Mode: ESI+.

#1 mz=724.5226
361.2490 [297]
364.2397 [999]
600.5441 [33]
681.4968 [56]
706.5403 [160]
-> Tentative composition C41H75NO7P+. A better scan would help confirm this. (p = 0.88). It comes off at 3115 s.
Fragment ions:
- m/z 361.2490 C19H38O4P+

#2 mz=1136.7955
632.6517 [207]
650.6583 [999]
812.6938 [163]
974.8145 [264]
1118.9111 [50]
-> Tentatively iGb3Cer d18:0/24:1, CCCCCCCCC=CCCCCCCCCCCCCCC(=O)NC(COC1OC(CO)C(OC2OC(CO)C(O)C(OC3OC(CO)C(O)C(O)C3O)C2O)C(O)C1O)C(O)CCCCCCCCCCCCCCC or a related isomer (C60H113NO18, [M+H]+). A better scan would help confirm this. (p = 0.50). It comes off at 3167 s.
Chance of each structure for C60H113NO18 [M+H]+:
- CCCCCCCCCCCCCC=CC(O)C(COC1OC(CO)C(OC2OC(CO)C(OC3OC(CO)C(O)C(O)C3O)C(O)C2O)C(O)C1O)NC(=O)CCCCCCCCCCCCCCCCCCCCCCC: 0.19
- Gb3Cer d18:0/24:1, CCCCCCCCC=CCCCCCCCCCCCCCC(=O)NC(COC1OC(CO)C(OC2OC(CO)C(OC3OC(CO)C(O)C(O)C3O)C(O)C2O)C(O)C1O)C(O)CCCCCCCCCCCCCCC: 0.05
- CCCCCCCCCCCCCC=CC(O)C(COC1OC(CO)C(O)C(OC2OC(CO)C(O)C(O)C2O)C1OC1OC(CO)C(O)C(O)C1O)NC(=O)CCCCCCCCCCCCCCCCCCCCCCC: 0.04
- iGb3Cer d18:0/24:1, CCCCCCCCC=CCCCCCCCCCCCCCC(=O)NC(COC1OC(CO)C(OC2OC(CO)C(O)C(OC3OC(CO)C(O)C(O)C3O)C2O)C(O)C1O)C(O)CCCCCCCCCCCCCCC: 0.04
- none of these: 0.68
Fragment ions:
- m/z 650.6583 C46H84N+
- m/z 812.6938 C48H94NO8+
- m/z 974.8145 C56H112NO11+

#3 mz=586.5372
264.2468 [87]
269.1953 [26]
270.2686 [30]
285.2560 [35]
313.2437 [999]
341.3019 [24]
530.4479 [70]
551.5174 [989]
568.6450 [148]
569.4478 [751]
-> Tentative composition C35H72NO5+. Some main peaks are unassigned, so the spectrum may be mixed. It comes off at 3217 s.

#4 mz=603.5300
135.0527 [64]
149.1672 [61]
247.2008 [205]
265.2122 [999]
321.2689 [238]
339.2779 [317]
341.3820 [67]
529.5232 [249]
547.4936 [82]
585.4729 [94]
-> Tentative composition C39H71O4+. A better scan would help confirm this. Some main peaks are unassigned, so the spectrum may be mixed. It comes off at 3211 s.

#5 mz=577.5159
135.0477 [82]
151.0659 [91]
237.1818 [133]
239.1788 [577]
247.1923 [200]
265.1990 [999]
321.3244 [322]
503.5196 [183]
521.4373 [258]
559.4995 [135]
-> Composition C37H69O4+; not identified further. A better scan would help confirm this. It comes off at 3110 s.

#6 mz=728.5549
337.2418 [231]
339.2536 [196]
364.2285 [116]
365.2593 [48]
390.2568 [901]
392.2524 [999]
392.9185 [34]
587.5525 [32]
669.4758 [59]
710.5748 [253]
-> Composition C41H79NO7P+; not identified further. A better scan would help confirm this. It comes off at 3085 s.

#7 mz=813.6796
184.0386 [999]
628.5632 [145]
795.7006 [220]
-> Ion C47H94N2O6P+, likely [M+H]+ of C47H93N2O6P; structure open. Class: Sphingolipids. (p = 0.81). It comes off at 3184 s.
Fragment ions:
- m/z 184.0386 C11H6NO2+

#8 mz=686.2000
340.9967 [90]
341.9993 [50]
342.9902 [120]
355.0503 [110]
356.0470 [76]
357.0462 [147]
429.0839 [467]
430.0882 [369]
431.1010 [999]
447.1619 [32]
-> Reads as siloxane background ion. A better scan would help confirm this. (p = 0.90). It comes off at 3101 s.

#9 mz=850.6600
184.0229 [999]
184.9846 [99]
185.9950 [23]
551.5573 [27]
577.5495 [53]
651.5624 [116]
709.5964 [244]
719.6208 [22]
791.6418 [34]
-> Tentative composition C50H93NO7P+. A better scan would help confirm this. It comes off at 3164 s.

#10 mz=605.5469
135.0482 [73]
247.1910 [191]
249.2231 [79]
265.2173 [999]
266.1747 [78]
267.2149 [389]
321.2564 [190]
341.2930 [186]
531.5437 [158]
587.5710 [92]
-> Tentative composition C39H73O4+. It comes off at 3145 s.

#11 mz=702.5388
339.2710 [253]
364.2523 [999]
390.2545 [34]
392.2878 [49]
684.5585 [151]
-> Composition C39H77NO7P+; not identified further. Class: Glycerophospholipids. A better scan would help confirm this. (p = 0.97). It comes off at 3075 s.

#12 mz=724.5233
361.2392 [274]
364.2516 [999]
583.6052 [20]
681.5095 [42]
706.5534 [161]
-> Tentative composition C41H75NO7P+. Class: Glycerophospholipids. (p = 0.77). It comes off at 3052 s.
Fragment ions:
- m/z 361.2392 C25H31NO+•

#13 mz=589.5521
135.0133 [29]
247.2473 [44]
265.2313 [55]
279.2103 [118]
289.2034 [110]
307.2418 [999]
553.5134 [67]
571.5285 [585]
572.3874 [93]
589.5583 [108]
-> Composition C39H73O3+; not identified further. A better scan would help confirm this. It comes off at 3188 s.

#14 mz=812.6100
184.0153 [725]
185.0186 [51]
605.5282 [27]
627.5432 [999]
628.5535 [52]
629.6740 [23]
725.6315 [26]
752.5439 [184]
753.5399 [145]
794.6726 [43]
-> Tentative composition C46H87NO8P+. (p = 0.51). It comes off at 3087 s.
Fragment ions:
- m/z 184.0153 C7H7NO3P+
- m/z 627.5432 C38H76O4P+
- m/z 753.5399 C43H78O8P+

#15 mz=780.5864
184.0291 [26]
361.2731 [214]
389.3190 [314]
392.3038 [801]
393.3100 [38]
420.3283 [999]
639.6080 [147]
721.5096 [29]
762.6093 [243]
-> Tentative composition C45H83NO7P+. It comes off at 3203 s.

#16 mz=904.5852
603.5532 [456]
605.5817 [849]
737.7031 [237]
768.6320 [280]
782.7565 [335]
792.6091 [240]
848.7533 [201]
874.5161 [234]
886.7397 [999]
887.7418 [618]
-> Tentative composition C47H87NO13P+. It comes off at 3104 s.

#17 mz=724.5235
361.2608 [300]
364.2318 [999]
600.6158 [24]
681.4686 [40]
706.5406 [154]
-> Composition C41H75NO7P+; not identified further. A better scan would help confirm this. It comes off at 3181 s.

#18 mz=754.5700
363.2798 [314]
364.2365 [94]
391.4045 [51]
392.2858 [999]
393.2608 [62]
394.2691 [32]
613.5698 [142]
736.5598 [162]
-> Composition C43H81NO7P+; not identified further. It comes off at 3057 s.

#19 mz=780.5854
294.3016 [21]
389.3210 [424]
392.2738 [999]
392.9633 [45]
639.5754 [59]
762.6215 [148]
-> Tentative composition C45H83NO7P+. A better scan would help confirm this. It comes off at 3140 s.

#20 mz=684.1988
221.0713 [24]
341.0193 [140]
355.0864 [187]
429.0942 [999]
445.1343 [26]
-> Reads as siloxane background ion. A better scan would help confirm this. (p = 0.93). It comes off at 3100 s.

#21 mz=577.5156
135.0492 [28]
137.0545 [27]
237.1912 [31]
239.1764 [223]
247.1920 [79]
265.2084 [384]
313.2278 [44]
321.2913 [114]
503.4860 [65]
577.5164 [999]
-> Tentative composition C37H69O4+. A better scan would help confirm this. It comes off at 3182 s.

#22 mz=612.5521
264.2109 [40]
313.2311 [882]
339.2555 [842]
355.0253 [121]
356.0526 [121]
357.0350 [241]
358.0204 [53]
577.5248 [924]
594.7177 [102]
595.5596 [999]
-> Tentative composition C37H74NO5+. Some main peaks are unassigned, so the spectrum may be mixed. It comes off at 3191 s.

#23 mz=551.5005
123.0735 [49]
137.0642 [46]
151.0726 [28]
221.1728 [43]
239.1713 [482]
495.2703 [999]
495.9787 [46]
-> Composition C35H67O4+; not identified further. A better scan would help confirm this. It comes off at 3214 s.

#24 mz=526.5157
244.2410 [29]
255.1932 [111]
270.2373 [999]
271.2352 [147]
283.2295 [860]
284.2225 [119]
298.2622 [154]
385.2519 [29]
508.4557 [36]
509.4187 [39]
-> Composition C33H68NO3+; not identified further. A better scan would help confirm this. It comes off at 3163 s.

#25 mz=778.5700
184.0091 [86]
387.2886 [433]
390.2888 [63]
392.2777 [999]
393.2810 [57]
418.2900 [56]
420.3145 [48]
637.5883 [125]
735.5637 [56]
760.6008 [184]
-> Tentative composition C45H81NO7P+. (p = 0.70). It comes off at 3179 s.
Fragment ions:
- m/z 387.2886 C25H39O3+
- m/z 392.2777 C23H38NO4+
- m/z 637.5883 C44H77O2+
- m/z 735.5637 C44H80O6P+

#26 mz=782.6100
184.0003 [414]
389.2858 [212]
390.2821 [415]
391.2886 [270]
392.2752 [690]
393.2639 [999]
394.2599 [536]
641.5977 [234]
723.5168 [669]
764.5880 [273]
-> A weak lead: HexCer 39:2;O4, C45H85NO10, [M+H-H2O]+. (p = 0.51). It comes off at 3135 s.
Fragment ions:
- m/z 184.0003 C7H4O6+•
- m/z 390.2821 C20H40NO6+
- m/z 393.2639 C26H35NO2+•

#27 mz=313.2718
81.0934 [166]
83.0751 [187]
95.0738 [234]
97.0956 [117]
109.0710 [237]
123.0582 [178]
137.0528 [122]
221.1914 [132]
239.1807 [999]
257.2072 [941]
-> Tentative composition C19H37O3+. A better scan would help confirm this. Some main peaks are unassigned, so the spectrum may be mixed. It comes off at 3213 s.

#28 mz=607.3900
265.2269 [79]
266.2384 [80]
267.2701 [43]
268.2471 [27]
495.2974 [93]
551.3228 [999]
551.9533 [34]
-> Tentative composition C38H56O4P+. A better scan would help confirm this. Some main peaks are unassigned, so the spectrum may be mixed. It comes off at 3063 s.

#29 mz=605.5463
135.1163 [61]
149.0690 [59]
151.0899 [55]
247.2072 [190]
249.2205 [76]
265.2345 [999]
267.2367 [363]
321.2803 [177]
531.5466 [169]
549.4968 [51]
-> Tentative composition C39H73O4+. It comes off at 3077 s.

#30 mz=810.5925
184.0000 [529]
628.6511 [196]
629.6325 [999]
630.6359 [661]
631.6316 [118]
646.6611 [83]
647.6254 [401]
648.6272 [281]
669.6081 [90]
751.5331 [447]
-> Tentative composition C46H85NO8P+. A better scan would help confirm this. It comes off at 3192 s.

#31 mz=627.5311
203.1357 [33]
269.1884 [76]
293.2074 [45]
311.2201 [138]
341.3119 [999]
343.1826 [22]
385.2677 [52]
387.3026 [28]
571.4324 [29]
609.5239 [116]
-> Composition C41H71O4+; not identified further. A better scan would help confirm this. Some main peaks are unassigned, so the spectrum may be mixed. It comes off at 3177 s.

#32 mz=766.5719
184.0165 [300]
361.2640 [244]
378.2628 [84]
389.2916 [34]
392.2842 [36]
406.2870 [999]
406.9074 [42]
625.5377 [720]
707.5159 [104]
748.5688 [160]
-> Tentative composition C44H81NO7P+. A better scan would help confirm this. It comes off at 3090 s.

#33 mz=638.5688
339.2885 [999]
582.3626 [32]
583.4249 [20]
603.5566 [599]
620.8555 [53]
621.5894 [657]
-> Tentative composition C39H76NO5+. (p = 0.73). It comes off at 3208 s.
Fragment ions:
- m/z 339.2885 C21H39O3+
- m/z 603.5566 C39H73NO3+•

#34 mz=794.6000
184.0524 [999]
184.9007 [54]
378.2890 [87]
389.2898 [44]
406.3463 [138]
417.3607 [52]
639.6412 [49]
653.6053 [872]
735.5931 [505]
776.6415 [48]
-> Tentative composition C46H85NO7P+. A better scan would help confirm this. It comes off at 3216 s.

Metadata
Species: Homo sapiens
Mass spectrometer: LTQ Orbitrap Velos
Preparation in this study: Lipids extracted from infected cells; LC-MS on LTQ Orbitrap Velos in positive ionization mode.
Run details: dose: MOI 5; treatment: mock infection; material: cells; strain: 2B4; time: 48 h post-infection; method: lipidomics, positive ionization, LTQ Orbitrap Velos
Title: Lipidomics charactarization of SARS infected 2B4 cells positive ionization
Keywords: proteomics
MassIVE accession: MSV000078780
